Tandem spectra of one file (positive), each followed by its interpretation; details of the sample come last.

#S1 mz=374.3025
263.179;8
217.098;9
207.117;25
192.093;7
182.100;11
159.117;23
157.101;42 C12H13+
151.106;16
145.101;10 C11H13+
142.076;100
141.070;10
129.070;43 C10H9+
121.102;12
116.048;14
105.069;27 C8H9+
95.083;19
93.069;19 C7H9+
93.011;23
91.054;84 C7H7+
86.096;16 C5H12N+
70.051;14
69.071;67
67.054;28 C5H7+
58.072;10
57.070;39 C4H9+
57.032;29 C3H5O+
55.055;7
53.037;13
Ion formula C22H41NNaO2+; adduct and structure open. Another ion of the same compound would help confirm this. Estimated probability 0.98. tR 5.8 min.

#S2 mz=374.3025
239.071;23
209.132;25
201.074;19
196.930;10
192.089;14
183.119;19
181.101;27
179.082;18
176.880;23
167.087;39
160.109;27 C9H15NNa+
157.102;10
155.084;27
142.076;81
141.068;34
135.117;18 C10H15+
130.071;12
114.958;38
110.070;11
107.083;19
98.059;40 C5H8NO+
95.084;47 C7H11+
93.071;24
91.054;18 C7H7+
89.038;7 C7H5+
69.070;14 C5H9+
57.069;100 C4H9+
57.052;22
Tentative composition C22H41NNaO2+. Another ion of the same compound would help confirm this. Estimated probability 0.79. tR 5.8 min.

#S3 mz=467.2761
274.191;26 C16H24N3O+
245.024;24
182.085;42
176.080;22 C9H10N3O+
169.072;29 C6H9N4O2+
155.081;23 C7H11N2O2+
154.123;36 C9H16NO+
145.099;43
139.050;44 C6H7N2O2+
126.001;57
124.999;56
111.043;27 C6H7O2+
110.974;21
110.060;47 C6H8NO+
106.051;32
104.108;94
98.982;36
86.096;100 C5H12N+
84.079;45 C5H10N+
81.068;26
80.048;42
73.059;34
72.053;50
70.065;40 C4H8N+
67.053;28 C5H7+
62.982;74
57.070;75 C4H9+
55.054;83 C4H7+
Likely Acetildenafil, CCCc1nn(C)c2c(=O)nc(-c3cc(C(=O)CN4CCN(CC)CC4)ccc3OCC)[nH]c12 (C25H34N6O3, [M+H]+). Estimated probability 0.71. tR 5.8 min.
Candidates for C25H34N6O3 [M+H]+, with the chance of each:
  Acetildenafil, CCCc1nn(C)c2c(=O)nc(-c3cc(C(=O)CN4CCN(CC)CC4)ccc3OCC)[nH]c12 0.71
  other 0.29

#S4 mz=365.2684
365.268;100 precursor
348.261;31
347.258;91
319.260;8 C21H35O2+ loss of CH2O2
263.200;26 C17H27O2+
235.168;8 C15H23O2+
232.213;8
207.139;12
195.135;10
194.129;44 C12H18O2+•
179.106;8 C11H15O2+
166.097;9
165.090;74 C10H13O2+
163.111;14 C11H15O+
161.107;7
153.086;7
152.082;29 C9H12O2+•
151.075;19 C9H11O2+
146.104;7
145.098;8
139.075;10 C8H11O2+
124.086;15
123.081;25
107.084;16
105.068;9 C8H9+
83.086;12 C6H11+
82.072;7
57.070;29 C4H9+
Likely formula C22H36O4 ([M+H]+, ion C22H37O4+). Estimated probability 0.94. tR 5.8 min.

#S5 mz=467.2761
467.275;100 precursor
453.326;1
436.194;3
425.246;1
423.735;2
360.218;2
343.246;2 C20H31N4O+
342.210;8
341.209;13
327.288;3
316.233;2
312.347;3
303.160;1
276.097;1
257.171;3 C10H21N6O2+
229.118;2 C11H13N6+
207.094;2
185.093;2
184.073;6 C10H8N4+•
179.140;3
168.063;2
131.084;4 C10H11+
104.106;30 C5H14NO+
89.059;3
88.110;2
87.044;5 C4H7O2+
86.096;3 C5H12N+
79.053;4 C6H7+
[M+H]+ of C25H34N6O3; best candidate, uncertain: Acetildenafil, CCCc1nn(C)c2c(=O)nc(-c3cc(C(=O)CN4CCN(CC)CC4)ccc3OCC)[nH]c12. A better scan would help confirm this. Estimated probability 0.66. tR 5.8 min.
Candidates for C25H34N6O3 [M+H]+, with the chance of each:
  Acetildenafil, CCCc1nn(C)c2c(=O)nc(-c3cc(C(=O)CN4CCN(CC)CC4)ccc3OCC)[nH]c12 0.66
  other 0.34

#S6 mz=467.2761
344.265;15 C19H32N6+•
278.152;18 C19H20NO+
212.153;13
158.106;11
157.039;28 C9H5N2O+
152.871;11
140.039;11
127.053;11 C10H7+
110.102;16
109.099;14
105.068;30
104.106;100 C5H14NO+
98.982;45
97.968;27
95.059;27 C5H7N2+
93.068;13
86.097;40
83.084;19
81.068;23
79.054;14 C6H7+
72.079;26
71.072;57
69.068;25
67.055;19 C5H7+
60.081;12 C3H10N+
60.043;27 C2H6NO+
57.069;40 C4H9+
55.054;40 C4H7+
[M+H]+ of C25H34N6O3; best candidate, uncertain: Acetildenafil, CCCc1nn(C)c2c(=O)nc(-c3cc(C(=O)CN4CCN(CC)CC4)ccc3OCC)[nH]c12. A better scan would help confirm this. Estimated probability 0.66. tR 5.8 min.
Candidates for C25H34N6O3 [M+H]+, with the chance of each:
  Acetildenafil, CCCc1nn(C)c2c(=O)nc(-c3cc(C(=O)CN4CCN(CC)CC4)ccc3OCC)[nH]c12 0.66
  other 0.34

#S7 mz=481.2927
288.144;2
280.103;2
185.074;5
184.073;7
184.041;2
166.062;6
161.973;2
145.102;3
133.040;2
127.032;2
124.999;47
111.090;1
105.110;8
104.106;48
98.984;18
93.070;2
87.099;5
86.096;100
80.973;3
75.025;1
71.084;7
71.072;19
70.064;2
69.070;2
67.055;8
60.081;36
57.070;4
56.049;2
Small ions: 104.106 C5H14NO+, 86.096 C5H12N+, 60.081 C3H10N+. Possible markers: 104.106 (choline). tR 5.8 min.

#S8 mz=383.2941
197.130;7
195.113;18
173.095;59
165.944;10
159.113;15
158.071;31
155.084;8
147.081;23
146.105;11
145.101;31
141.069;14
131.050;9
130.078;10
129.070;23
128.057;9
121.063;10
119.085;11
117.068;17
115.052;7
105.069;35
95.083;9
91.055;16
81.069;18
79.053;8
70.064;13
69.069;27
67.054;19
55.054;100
Small ions: 141.069 C11H9+, 129.070 C10H9+, 119.085 C9H11+, 117.068 C9H9+, 105.069 C8H9+, 81.069 C6H9+, 70.064 C4H8N+, 69.069 C5H9+, 67.054 C5H7+, 55.054 C4H7+. tR 5.9 min.

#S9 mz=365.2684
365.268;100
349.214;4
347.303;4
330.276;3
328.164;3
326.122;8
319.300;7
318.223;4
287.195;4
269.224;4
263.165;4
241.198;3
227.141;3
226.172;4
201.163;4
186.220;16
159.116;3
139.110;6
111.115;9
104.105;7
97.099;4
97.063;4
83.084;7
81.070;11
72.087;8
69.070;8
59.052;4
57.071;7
Tentative composition C22H37O4+. tR 5.9 min.

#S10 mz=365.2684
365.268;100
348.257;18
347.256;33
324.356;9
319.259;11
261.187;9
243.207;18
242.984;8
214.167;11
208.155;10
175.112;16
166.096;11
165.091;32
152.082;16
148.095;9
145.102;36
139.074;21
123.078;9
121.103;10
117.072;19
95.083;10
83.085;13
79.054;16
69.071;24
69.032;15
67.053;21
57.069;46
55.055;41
Ion formula C22H37O4+; adduct and structure open. tR 5.9 min.

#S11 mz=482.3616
235.146;1
212.237;2
184.074;24
181.023;1
171.116;1
167.064;1
166.061;9 C5H13NO3P+
157.064;2
153.110;2
127.002;1
126.091;1
124.999;24 C2H6O4P+
105.110;13
104.106;100 C5H14NO+
98.984;3
89.059;2
87.100;4
86.096;35 C5H12N+
75.043;3
72.088;1
71.085;5 C5H11+
71.073;3
69.070;5 C5H9+
67.055;3
60.081;14 C3H10N+
57.069;5 C4H9+
56.049;2
55.052;2
Likely formula C24H52NO6P ([M+H]+, ion C24H53NO6P+). Likely class: Glycerophospholipids. Estimated probability 0.94. tR 5.9 min.

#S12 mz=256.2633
256.263;100 precursor
240.182;4
239.179;2
216.091;4
198.043;3
187.147;8
182.097;7
176.119;3
175.004;6
111.079;6 C7H11O+
102.090;26 C5H12NO+
100.073;4
98.094;3
88.076;18
85.100;11
79.056;1
74.060;24 C3H8NO+
71.085;15 C5H11+
69.070;10 C5H9+
57.070;51 C4H9+
Tentatively Palmitamide, CCCCCCCCCCCCCCCC(N)=O or a related isomer (C16H33NO, [M+H]+). A better scan would help confirm this. Estimated probability 0.55. tR 5.9 min.
Candidates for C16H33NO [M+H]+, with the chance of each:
  Palmitamide, CCCCCCCCCCCCCCCC(N)=O 0.35
  other 0.65

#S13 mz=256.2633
167.860;34
167.070;11
153.069;24
142.074;16
119.085;7
105.071;47
102.091;74 C5H12NO+
91.054;31
88.076;8 C4H10NO+
86.095;35
79.065;17
79.055;38 C6H7+
70.074;45
69.069;82 C5H9+
58.071;52
57.070;100 C4H9+
55.054;94 C4H7+
Tentatively Palmitamide, CCCCCCCCCCCCCCCC(N)=O or a related isomer (C16H33NO, [M+H]+). Estimated probability 0.60. tR 5.9 min.
Candidates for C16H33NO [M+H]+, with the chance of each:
  Palmitamide, CCCCCCCCCCCCCCCC(N)=O 0.39
  other 0.61

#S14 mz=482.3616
194.097;2
184.072;8 C5H15NO4P+
173.069;2
166.063;13
165.070;2
124.999;53 C2H6O4P+
121.101;2
121.088;3
109.064;2
104.107;46 C5H14NO+
103.051;2
101.105;2
98.984;18 H4O4P+
96.995;3
96.067;3
95.046;2
89.059;2
87.101;5
86.096;100 C5H12N+
80.973;2
72.088;3
71.073;26
69.033;5 C4H5O+
60.081;34 C3H10N+
57.070;3
56.965;4
56.050;4
55.054;3
Likely formula C24H52NO6P ([M+H]+, ion C24H53NO6P+). Likely class: Glycerophospholipids. Estimated probability 0.81. tR 5.9 min.

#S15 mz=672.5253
657.452;4
632.463;5
592.298;4
569.169;4
565.239;5
510.385;5
467.313;5
450.288;4
402.240;5
389.282;5
365.068;5
336.172;5
261.070;5
193.059;4
184.073;26
177.106;5
167.981;4
143.087;4
135.116;6 C10H15+
133.085;46 C6H13O3+
124.996;4
121.049;4
120.966;7
90.062;6
89.060;100 C4H9O2+
87.044;18 C4H7O2+
73.066;4
60.045;6
Likely formula C34H70O11 ([M+NH4]+, ion C34H74NO11+). Likely class: Organooxygen compounds. Estimated probability 0.75. tR 6.0 min.
Candidates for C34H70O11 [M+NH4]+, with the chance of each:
  CCCCCCCCCCCCCCOCCOCCOCCOCCOCCOCCOCCOCCOCCOCCO 0.21
  other 0.79

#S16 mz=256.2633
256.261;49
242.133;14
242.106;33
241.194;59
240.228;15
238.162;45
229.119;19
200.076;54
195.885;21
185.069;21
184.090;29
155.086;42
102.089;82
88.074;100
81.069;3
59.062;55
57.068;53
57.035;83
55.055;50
Ion formula C16H34NO+; adduct and structure open. A better scan would help confirm this. Some main peaks are unassigned, so the spectrum may be mixed. tR 6.0 min.

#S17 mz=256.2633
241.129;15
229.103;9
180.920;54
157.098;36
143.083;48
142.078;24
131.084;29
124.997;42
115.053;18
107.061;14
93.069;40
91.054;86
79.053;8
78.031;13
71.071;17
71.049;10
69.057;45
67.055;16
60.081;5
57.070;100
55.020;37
Tentative composition C16H34NO+. tR 6.0 min.

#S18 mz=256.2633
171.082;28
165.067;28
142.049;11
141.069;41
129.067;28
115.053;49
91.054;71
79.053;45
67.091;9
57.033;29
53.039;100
Tentative composition C16H34NO+. tR 6.0 min.

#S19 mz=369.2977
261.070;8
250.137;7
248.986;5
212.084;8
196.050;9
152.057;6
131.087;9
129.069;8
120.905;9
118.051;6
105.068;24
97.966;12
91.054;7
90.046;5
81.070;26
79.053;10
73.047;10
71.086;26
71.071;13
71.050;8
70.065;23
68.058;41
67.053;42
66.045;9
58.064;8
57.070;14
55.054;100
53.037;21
Small ions: 129.069 C10H9+, 91.054 C7H7+, 81.070 C6H9+, 71.086 C5H11+, 70.065 C4H8N+, 67.053 C5H7+, 58.064 C3H8N+, 57.070 C4H9+, 55.054 C4H7+. Possible markers: 70.065 (proline immonium). tR 6.0 min.

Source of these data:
Organism or sample type: Tunicata
Mass spectrometer: 6545 Q-TOF LC/MS
Preparation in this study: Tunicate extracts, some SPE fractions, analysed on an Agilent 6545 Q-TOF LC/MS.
This injection: method: Agilent 6545 Q-TOF LC/MS; material: tunicate
Title: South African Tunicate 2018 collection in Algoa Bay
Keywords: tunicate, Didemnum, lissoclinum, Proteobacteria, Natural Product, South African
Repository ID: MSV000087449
